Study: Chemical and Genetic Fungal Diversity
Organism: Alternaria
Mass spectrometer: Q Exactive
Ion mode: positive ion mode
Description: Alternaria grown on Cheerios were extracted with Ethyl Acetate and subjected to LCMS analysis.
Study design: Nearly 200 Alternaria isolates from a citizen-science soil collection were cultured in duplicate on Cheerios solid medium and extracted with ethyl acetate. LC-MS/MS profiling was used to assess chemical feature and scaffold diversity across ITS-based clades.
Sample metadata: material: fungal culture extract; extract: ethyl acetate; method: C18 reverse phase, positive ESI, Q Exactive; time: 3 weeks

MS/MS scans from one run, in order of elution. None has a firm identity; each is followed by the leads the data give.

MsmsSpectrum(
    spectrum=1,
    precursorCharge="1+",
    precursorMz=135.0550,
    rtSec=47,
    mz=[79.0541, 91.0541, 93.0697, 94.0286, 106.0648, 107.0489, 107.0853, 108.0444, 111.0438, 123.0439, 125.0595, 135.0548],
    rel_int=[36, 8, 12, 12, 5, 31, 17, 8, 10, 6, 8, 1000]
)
The ion is C7H7N2O+.

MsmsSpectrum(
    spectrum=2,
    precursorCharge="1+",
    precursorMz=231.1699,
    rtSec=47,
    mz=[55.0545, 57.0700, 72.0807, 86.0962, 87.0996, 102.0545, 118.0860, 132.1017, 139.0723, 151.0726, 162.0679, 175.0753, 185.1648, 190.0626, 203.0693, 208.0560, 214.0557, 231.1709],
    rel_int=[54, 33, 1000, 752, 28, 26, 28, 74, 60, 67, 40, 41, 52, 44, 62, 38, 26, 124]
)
Likely formula C11H22N2O3 ([M+H]+, ion C11H23N2O3+). (p = 0.98).
Peak assignments: 231.1709 C11H23N2O3+ (precursor) | 185.1648 C10H21N2O+ | 132.1017 C6H14NO2+ | 86.0962 C5H12N+ | 72.0807 C4H10N+ | 55.0545 C4H7+
Candidates for C11H22N2O3 [M+H]+, with the chance of each: Valylleucine, CC(C)CC(NC(=O)C(N)C(C)C)C(=O)O 0.14 | ValylIsoleucine, CCC(C)C(NC(=O)C(N)C(C)C)C(=O)O 0.06 | something else 0.80

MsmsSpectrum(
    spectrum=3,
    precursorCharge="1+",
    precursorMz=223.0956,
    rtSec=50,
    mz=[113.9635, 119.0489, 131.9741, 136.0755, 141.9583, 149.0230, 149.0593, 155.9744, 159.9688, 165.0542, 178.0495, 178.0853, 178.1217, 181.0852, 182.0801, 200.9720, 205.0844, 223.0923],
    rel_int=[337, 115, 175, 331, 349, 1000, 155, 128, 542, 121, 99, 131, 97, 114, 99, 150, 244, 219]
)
Likely formula C12H14O4 ([M+H]+, ion C12H15O4+).

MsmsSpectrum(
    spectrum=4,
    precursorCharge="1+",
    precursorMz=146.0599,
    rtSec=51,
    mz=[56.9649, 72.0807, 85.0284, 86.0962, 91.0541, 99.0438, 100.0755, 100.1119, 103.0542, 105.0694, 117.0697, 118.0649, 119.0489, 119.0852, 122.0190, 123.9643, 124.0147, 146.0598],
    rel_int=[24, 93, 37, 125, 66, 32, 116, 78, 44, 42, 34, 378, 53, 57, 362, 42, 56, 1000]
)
Tentative composition C9H8NO+. May be an in-source fragment.

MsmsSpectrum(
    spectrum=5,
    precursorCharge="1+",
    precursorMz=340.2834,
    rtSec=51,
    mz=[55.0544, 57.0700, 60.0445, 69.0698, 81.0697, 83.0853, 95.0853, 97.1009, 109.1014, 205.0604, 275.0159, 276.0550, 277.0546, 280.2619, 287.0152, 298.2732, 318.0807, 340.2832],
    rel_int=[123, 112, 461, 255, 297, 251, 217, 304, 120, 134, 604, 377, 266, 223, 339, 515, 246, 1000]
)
Likely formula C20H37NO3 ([M+H]+, ion C20H38NO3+). (p = 0.77).
Peak assignments: 340.2832 C20H38NO3+ (precursor) | 298.2732 C18H36NO2+ | 280.2619 C18H34NO+ | 109.1014 C8H13+ | 97.1009 C7H13+ | 95.0853 C7H11+ | 83.0853 C6H11+ | 81.0697 C6H9+ | 69.0698 C5H9+ | 60.0445 C2H6NO+ | 57.0700 C4H9+ | 55.0544 C4H7+

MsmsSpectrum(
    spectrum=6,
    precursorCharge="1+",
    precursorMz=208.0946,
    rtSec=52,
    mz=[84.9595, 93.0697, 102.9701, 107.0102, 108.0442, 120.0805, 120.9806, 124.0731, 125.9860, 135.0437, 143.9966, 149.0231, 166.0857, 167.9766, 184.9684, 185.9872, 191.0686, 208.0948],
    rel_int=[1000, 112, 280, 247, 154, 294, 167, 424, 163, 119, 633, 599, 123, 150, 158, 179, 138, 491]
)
Tentative composition C9H15NNaO3+. This ion alone may not settle the call. Some main peaks are unassigned, so the spectrum may be mixed.

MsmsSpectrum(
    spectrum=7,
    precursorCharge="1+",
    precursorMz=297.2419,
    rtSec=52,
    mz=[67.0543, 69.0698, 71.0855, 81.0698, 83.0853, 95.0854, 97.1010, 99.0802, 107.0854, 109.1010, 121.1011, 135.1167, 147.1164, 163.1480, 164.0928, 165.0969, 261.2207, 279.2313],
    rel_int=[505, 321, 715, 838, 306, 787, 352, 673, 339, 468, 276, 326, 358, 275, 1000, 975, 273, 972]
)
The ion is C18H33O3+. (p = 1.00).
Peak assignments: 279.2313 C18H31O2+ | 261.2207 C18H29O+ | 163.1480 C12H19+ | 135.1167 C10H15+ | 109.1010 C8H13+ | 107.0854 C8H11+ | 99.0802 C6H11O+ | 97.1010 C7H13+ | 95.0854 C7H11+ | 83.0853 C6H11+ | 81.0698 C6H9+ | 71.0855 C5H11+ | 69.0698 C5H9+ | 67.0543 C5H7+

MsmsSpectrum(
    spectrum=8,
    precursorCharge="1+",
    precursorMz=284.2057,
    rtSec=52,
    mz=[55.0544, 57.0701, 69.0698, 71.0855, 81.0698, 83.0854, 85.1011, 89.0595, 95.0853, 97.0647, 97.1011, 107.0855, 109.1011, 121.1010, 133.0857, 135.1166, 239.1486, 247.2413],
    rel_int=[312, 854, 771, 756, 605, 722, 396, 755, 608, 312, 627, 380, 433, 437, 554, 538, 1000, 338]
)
Likely formula C12H26O6 ([M+NH4]+, ion C12H30NO6+). (p = 0.85).
Peak assignments: 239.1486 C10H23O6+ | 135.1166 C10H15+ | 109.1011 C8H13+ | 107.0855 C8H11+ | 97.1011 C7H13+ | 97.0647 C6H9O+ | 95.0853 C7H11+ | 89.0595 C4H9O2+ | 85.1011 C6H13+ | 83.0854 C6H11+ | 81.0698 C6H9+ | 71.0855 C5H11+ | 69.0698 C5H9+ | 57.0701 C4H9+ | 55.0544 C4H7+
Candidates for C12H26O6 [M+NH4]+, with the chance of each: 3,6,9,12,15-Pentaoxaheptadecan-1-ol, CCOCCOCCOCCOCCOCCO 0.10 | something else 0.90

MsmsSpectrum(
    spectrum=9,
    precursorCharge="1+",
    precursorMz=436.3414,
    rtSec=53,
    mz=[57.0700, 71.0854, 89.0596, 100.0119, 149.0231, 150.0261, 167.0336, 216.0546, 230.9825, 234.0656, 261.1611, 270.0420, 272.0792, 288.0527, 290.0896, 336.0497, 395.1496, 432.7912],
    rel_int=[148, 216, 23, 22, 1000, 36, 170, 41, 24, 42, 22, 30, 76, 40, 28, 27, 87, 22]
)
The ion is C26H46NO4+. A better scan would help confirm this. (p = 0.92).
Peak assignments: 167.0336 C8H7O4+ | 149.0231 C8H5O3+ | 71.0854 C5H11+ | 57.0700 C4H9+
Candidates for C26H42O4 [M+NH4]+, with the chance of each: Dinonyl phthalate, CCCCCCCCCOC(=O)c1ccccc1C(=O)OCCCCCCCCC 0.11 | Octyl decyl phthalate, CCCCCCCCCCOC(=O)c1ccccc1C(=O)OCCCCCCCC 0.04 | 2-octadecoxycarbonylbenzoic acid, CCCCCCCCCCCCCCCCCCOC(=O)c1ccccc1C(=O)O 0.03 | something else 0.82

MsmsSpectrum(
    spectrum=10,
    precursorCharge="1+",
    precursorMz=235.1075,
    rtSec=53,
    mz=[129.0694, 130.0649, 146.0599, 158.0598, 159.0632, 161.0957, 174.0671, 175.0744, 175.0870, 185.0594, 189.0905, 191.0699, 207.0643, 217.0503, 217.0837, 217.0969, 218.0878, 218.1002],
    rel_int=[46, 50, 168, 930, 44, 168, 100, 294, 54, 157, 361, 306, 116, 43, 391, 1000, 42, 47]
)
Likely formula C12H14N2O3 ([M+H]+, ion C12H15N2O3+). (p = 0.75).
Peak assignments: 217.0969 C12H13N2O2+ | 191.0699 C11H11O3+ | 175.0870 C10H11N2O+ | 175.0744 C11H11O2+ | 174.0671 C11H10O2+• | 161.0957 C11H13O+ | 158.0598 C10H8NO+ | 146.0599 C9H8NO+ | 130.0649 C9H8N+ | 129.0694 C10H9+
Candidates for C12H14N2O3 [M+H]+, with the chance of each: Bacilsubteramide A, CC(=O)NCCC1(O)C(=O)Nc2ccccc21 0.44 | something else 0.56

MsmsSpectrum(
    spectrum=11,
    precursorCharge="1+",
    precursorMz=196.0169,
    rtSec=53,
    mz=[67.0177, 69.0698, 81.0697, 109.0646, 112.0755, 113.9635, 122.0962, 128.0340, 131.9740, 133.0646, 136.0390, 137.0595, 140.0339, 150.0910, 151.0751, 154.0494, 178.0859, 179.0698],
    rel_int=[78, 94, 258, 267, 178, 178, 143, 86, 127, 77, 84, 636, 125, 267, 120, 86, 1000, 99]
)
Low-mass fragments fit 67.0177 C4H3O+. Formula: undetermined. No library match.

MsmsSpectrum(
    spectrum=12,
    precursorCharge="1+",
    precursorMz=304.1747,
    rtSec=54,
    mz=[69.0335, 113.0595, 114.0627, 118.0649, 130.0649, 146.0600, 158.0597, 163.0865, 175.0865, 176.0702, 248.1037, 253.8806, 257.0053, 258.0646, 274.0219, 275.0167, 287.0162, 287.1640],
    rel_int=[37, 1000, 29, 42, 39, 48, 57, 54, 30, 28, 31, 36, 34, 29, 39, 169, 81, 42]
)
[M+NH4]+ of C14H22O6, probably C=C(C)C(=O)OCCOCCOCCOC(=O)C(=C)C. Likely class: Carboxylic acids and derivatives. (p = 0.71).
Peak assignments: 158.0597 C10H8NO+ | 113.0595 C6H9O2+ (*CCOC(=O)C(=C)C)
Candidates for C14H22O6 [M+NH4]+, with the chance of each: C=C(C)C(=O)OCCOCCOCCOC(=O)C(=C)C 0.71 | something else 0.29

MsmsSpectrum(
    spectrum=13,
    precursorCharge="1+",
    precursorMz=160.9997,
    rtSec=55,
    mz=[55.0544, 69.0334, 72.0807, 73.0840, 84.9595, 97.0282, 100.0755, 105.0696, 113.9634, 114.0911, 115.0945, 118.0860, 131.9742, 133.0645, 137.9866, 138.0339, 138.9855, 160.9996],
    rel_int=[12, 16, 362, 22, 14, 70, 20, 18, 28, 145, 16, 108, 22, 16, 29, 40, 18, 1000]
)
Tentative composition C7H6KO2+. This ion alone may not settle the call.

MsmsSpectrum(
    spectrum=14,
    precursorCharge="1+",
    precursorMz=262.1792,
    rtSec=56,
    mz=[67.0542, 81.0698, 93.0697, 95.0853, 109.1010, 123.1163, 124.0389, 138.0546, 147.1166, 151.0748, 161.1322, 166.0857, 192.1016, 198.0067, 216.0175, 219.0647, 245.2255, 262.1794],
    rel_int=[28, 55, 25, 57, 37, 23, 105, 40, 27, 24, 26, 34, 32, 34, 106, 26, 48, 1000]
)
Likely formula C16H23NO2 ([M+H]+, ion C16H24NO2+). A better scan would help confirm this. (p = 0.84).
Peak assignments: 262.1794 C16H24NO2+ (precursor) | 192.1016 C11H14NO2+ | 166.0857 C9H12NO2+ | 161.1322 C12H17+ | 151.0748 C9H11O2+ | 138.0546 C7H8NO2+ | 124.0389 C6H6NO2+ | 123.1163 C9H15+ | 109.1010 C8H13+ | 95.0853 C7H11+ | 93.0697 C7H9+ | 81.0698 C6H9+ | 67.0542 C5H7+
Candidates for C16H23NO2 [M+H]+, with the chance of each: deoxy-PF1140, CC1CC(C)C2c3c(ccnc3O)OC(C)C2(C)C1 0.07 | C=CC1(C)CC(C)CC(C)C1c1c(O)cc[nH]c1=O 0.06 | CCC1CC(CC)C2C3CC(c4c(O)[nH]c(O)c43)C12 0.03 | something else 0.84

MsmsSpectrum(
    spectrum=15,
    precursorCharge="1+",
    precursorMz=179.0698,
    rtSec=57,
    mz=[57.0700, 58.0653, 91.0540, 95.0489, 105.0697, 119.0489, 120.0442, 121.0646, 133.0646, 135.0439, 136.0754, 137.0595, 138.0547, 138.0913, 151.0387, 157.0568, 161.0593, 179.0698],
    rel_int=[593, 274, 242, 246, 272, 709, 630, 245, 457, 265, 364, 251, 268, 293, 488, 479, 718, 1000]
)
Likely formula C10H10O3 ([M+H]+, ion C10H11O3+). (p = 0.86).
Peak assignments: 179.0698 C10H11O3+ (precursor) | 161.0593 C10H9O2+ | 151.0387 C8H7O3+ | 137.0595 C8H9O2+ | 135.0439 C8H7O2+ | 133.0646 C9H9O+ | 121.0646 C8H9O+ | 119.0489 C8H7O+ | 105.0697 C8H9+ | 95.0489 C6H7O+ | 91.0540 C7H7+
